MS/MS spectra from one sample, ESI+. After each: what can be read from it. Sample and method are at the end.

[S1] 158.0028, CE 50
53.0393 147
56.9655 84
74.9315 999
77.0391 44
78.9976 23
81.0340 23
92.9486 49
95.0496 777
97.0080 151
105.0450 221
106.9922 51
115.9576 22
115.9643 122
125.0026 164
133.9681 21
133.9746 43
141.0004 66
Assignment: Formula: undetermined. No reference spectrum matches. The spectrum may be mixed. It comes off at 10.5 min.

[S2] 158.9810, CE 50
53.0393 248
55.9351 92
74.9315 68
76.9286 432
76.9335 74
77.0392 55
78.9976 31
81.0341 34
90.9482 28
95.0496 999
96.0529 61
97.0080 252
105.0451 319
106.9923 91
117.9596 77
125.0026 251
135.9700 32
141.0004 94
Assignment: Formula: undetermined. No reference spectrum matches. The spectrum may be mixed. It comes off at 10.5 min.

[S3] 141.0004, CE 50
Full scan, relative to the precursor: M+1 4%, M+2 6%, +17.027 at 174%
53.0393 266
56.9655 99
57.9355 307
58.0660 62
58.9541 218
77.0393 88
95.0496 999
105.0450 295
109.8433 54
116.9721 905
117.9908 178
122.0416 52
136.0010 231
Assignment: The ion is C6H5O2S+. Much of the strong signal is not assigned to this ion. It comes off at 10.6 min.

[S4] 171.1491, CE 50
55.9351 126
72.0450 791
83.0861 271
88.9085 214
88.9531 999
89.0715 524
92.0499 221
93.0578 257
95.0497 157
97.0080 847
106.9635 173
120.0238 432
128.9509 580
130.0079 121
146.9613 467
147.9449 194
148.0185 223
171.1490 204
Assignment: Tentative composition C9H19N2O+. Much of the strong signal is not assigned to this ion. The spectrum may be mixed. It comes off at 10.6 min.

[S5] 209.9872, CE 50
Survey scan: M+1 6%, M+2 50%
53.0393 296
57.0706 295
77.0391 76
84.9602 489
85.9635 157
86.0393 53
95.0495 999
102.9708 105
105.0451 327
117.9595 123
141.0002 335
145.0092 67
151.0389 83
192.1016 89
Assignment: Formula: undetermined. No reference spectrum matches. It comes off at 10.6 min.

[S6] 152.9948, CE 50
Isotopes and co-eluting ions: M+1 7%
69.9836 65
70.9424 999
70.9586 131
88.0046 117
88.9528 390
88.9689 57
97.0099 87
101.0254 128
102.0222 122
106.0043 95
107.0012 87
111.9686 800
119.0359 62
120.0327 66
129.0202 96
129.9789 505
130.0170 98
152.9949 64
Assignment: Likely inorganic or metal-containing ion. Confidence 0.80. It comes off at 10.6 min.

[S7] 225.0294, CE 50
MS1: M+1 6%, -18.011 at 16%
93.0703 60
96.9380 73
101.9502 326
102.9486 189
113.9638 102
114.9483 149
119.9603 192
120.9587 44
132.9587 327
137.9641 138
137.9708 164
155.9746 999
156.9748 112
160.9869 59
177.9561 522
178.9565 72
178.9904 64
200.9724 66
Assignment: Likely inorganic or metal-containing ion. Confidence 0.80. It comes off at 10.6 min.

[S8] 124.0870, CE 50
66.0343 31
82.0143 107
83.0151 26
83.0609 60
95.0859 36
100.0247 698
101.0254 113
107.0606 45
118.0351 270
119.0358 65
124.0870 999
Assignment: The ion is C6H10N3+. Much of the strong signal is not assigned to this ion. The spectrum may be mixed. It comes off at 10.6 min.

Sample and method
Mass spectrometer: Thermo Q Exactive HF hybrid Orbitrap
Run type: pooled QC
Run details: material: Phytoplankton
Dataset: Kīlauea lava fuels phytoplankton bloom in the North Pacific Ocean - study of particulate metabolites
Repository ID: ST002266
